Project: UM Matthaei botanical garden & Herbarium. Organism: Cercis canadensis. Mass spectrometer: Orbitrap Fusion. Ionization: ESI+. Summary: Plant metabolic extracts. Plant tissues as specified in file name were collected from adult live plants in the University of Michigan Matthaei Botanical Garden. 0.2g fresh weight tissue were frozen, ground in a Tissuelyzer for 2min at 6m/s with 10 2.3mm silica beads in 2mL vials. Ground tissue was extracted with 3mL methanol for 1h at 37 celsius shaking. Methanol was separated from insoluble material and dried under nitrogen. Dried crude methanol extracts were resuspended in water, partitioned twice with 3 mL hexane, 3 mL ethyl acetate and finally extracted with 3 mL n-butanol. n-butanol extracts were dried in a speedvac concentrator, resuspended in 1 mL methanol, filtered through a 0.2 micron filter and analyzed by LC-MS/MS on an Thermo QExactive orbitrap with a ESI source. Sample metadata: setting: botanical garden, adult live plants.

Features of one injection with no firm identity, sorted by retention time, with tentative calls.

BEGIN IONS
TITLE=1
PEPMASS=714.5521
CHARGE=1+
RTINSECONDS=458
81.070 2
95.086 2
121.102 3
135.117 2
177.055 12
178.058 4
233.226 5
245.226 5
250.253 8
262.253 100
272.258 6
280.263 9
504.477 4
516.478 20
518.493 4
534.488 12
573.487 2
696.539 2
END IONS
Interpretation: Composition C40H76NO9+; not identified further.

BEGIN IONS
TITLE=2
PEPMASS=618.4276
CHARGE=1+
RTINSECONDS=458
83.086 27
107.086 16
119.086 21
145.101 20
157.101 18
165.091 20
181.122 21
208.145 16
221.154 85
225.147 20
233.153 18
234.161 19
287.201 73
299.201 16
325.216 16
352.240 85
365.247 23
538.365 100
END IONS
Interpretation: Small ions: 145.101 C11H13+, 119.086 C9H11+, 107.086 C8H11+, 83.086 C6H11+.

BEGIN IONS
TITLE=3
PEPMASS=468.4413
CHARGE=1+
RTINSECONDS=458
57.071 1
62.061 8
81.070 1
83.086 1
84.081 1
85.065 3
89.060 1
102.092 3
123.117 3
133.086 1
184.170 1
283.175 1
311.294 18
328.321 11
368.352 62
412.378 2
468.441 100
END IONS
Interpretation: Composition C29H58NO3+; not identified further.

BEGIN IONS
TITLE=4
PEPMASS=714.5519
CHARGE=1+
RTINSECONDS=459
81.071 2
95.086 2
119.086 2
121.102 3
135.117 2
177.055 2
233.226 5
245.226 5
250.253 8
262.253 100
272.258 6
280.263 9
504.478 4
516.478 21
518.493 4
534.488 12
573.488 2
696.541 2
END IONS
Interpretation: Tentatively the lipid HexCer 34:2;O3 (C40H75NO9, [M+H]+). Estimated probability 0.63.
Annotated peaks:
233.226: C17H29+
245.226: C18H29+
250.253: C17H32N+
262.253: C18H32N+
504.478: C33H62NO2+

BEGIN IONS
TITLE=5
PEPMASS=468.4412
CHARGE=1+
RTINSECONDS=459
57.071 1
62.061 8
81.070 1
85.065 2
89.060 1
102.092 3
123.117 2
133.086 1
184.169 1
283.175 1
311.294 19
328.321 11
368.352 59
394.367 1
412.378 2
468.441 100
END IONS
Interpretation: Composition C29H58NO3+; not identified further.

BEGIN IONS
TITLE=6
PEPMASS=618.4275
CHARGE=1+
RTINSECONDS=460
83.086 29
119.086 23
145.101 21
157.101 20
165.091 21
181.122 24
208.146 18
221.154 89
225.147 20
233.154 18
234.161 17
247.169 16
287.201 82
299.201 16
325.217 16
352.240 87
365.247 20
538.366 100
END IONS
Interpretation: Small ions: 157.101 C12H13+, 145.101 C11H13+, 119.086 C9H11+, 83.086 C6H11+.

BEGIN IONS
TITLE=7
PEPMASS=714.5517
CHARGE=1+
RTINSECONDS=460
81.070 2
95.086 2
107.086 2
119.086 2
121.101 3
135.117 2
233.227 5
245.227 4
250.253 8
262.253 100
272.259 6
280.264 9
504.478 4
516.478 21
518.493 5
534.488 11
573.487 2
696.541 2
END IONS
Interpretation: Tentatively the lipid HexCer 34:2;O3 (C40H75NO9, [M+H]+). Estimated probability 0.63.
Annotated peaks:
233.227: C17H29+
245.227: C18H29+
250.253: C17H32N+
262.253: C18H32N+
272.259: C16H34NO2+
280.264: C18H34NO+
516.478: C34H62NO2+
518.493: C34H64NO2+
534.488: C34H64NO3+

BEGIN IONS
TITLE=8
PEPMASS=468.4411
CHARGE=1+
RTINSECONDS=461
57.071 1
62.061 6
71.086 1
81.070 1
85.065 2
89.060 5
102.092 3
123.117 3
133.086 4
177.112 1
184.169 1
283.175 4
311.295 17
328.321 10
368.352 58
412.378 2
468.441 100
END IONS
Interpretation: Composition C29H58NO3+; not identified further.

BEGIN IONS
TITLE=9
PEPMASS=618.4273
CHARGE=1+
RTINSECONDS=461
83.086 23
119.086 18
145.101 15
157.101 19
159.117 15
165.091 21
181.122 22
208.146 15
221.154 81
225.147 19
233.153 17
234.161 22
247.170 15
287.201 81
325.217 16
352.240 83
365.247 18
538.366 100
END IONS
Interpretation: Small ions: 157.101 C12H13+, 119.086 C9H11+, 83.086 C6H11+.

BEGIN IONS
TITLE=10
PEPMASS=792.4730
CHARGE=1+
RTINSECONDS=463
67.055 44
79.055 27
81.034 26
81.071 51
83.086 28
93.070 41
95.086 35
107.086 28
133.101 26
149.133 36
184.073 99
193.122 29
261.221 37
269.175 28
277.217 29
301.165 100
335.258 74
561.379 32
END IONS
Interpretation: Small ions: 149.133 C11H17+, 133.101 C10H13+, 107.086 C8H11+, 95.086 C7H11+, 93.070 C7H9+, 83.086 C6H11+, 81.071 C6H9+, 81.034 C5H5O+, 79.055 C6H7+, 67.055 C5H7+.

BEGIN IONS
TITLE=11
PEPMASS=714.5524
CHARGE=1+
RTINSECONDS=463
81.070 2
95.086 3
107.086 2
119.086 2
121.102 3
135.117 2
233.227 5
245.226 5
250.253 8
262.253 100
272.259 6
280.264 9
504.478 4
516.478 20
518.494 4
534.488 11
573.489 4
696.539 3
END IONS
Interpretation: Tentatively the lipid HexCer 34:2;O3 (C40H75NO9, [M+H]+). Estimated probability 0.63.
Annotated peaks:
233.227: C17H29+
245.226: C18H29+
250.253: C17H32N+
262.253: C18H32N+
272.259: C16H34NO2+
280.264: C18H34NO+
516.478: C34H62NO2+
518.494: C34H64NO2+

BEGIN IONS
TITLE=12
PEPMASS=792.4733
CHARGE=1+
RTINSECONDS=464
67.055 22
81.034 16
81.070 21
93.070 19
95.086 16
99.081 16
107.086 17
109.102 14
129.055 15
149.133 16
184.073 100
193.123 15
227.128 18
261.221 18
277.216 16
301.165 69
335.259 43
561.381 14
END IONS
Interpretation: Small ions: 149.133 C11H17+, 129.055 C6H9O3+, 109.102 C8H13+, 107.086 C8H11+, 99.081 C6H11O+, 95.086 C7H11+, 93.070 C7H9+, 81.070 C6H9+, 81.034 C5H5O+.

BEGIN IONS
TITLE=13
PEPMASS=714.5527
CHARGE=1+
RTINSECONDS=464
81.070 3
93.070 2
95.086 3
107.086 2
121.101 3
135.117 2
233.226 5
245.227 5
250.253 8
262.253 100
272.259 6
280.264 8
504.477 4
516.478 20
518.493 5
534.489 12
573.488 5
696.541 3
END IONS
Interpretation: Tentatively the lipid HexCer 34:2;O3 (C40H75NO9, [M+H]+). Estimated probability 0.63.
Annotated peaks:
233.226: C17H29+
245.227: C18H29+
262.253: C18H32N+
272.259: C16H34NO2+
280.264: C18H34NO+
516.478: C34H62NO2+
534.489: C34H64NO3+

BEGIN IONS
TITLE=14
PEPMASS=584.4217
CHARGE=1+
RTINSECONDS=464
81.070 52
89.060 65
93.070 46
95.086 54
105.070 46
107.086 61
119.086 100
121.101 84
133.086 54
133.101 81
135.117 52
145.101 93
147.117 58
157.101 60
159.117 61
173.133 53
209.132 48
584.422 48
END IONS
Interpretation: Small ions: 173.133 C13H17+, 147.117 C11H15+, 145.101 C11H13+, 135.117 C10H15+, 133.101 C10H13+, 133.086 C6H13O3+, 121.101 C9H13+, 119.086 C9H11+, 107.086 C8H11+, 105.070 C8H9+, 95.086 C7H11+, 93.070 C7H9+, 89.060 C4H9O2+, 81.070 C6H9+. Possible markers: 133.086 (polyethylene glycol unit), 89.060 (polyethylene glycol unit).

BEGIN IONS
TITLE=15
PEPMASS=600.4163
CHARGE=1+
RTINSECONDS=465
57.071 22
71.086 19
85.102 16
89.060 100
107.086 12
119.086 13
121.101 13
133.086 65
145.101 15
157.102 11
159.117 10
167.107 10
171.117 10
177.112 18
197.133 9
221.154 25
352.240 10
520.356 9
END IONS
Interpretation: Small ions: 171.117 C13H15+, 157.102 C12H13+, 145.101 C11H13+, 133.086 C6H13O3+, 121.101 C9H13+, 119.086 C9H11+, 107.086 C8H11+, 89.060 C4H9O2+, 85.102 C6H13+, 71.086 C5H11+. Possible markers: 133.086 (polyethylene glycol unit), 89.060 (polyethylene glycol unit).
